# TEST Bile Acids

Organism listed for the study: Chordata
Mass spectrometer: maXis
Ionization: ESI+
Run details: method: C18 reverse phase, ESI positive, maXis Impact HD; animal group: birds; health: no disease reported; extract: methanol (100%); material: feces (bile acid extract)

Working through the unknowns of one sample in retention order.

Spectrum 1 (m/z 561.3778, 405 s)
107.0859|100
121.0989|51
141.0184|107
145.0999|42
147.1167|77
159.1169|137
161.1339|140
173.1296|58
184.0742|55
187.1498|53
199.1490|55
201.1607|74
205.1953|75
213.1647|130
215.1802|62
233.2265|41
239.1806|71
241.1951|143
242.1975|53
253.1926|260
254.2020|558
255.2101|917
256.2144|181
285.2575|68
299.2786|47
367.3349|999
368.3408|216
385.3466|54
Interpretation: Best ion formula, uncertain: C33H53O7+.
Chance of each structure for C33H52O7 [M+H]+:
- Vitamin D3 glucosiduronate, C=C1CCC(OC2OC(C(=O)O)C(O)C(O)C2O)CC1=CC=C1CCCC2(C)C1CCC2C(C)CCCC(C)C 18%
- something else 82%
Fragment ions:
- 107.0859: C8H11+
- 141.0184: C6H5O4+
- 147.1167: C11H15+
- 159.1169: C12H15+
- 205.1953: C15H25+
- 233.2265: C17H29+
- 241.1951: C18H25+
- 254.2020: C19H26+•
- 255.2101: C19H27+
- 285.2575: C21H33+
- 367.3349: C27H43+
- 385.3466: C27H45O+

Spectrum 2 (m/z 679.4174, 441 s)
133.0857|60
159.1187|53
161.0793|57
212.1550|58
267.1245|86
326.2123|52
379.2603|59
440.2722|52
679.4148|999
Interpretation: The ion is C39H60NaO8+. Another ion of the same compound would help confirm this.

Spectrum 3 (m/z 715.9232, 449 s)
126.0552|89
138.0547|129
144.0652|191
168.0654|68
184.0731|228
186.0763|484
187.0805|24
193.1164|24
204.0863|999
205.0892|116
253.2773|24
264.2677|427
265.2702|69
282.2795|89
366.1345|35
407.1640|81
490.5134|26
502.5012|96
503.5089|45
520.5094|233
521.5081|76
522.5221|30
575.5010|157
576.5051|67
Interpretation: Small ions: 168.0654 C8H10NO3+, 144.0652 C6H10NO3+, 138.0547 C7H8NO2+, 126.0552 C6H8NO2+. Formula: undetermined. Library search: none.
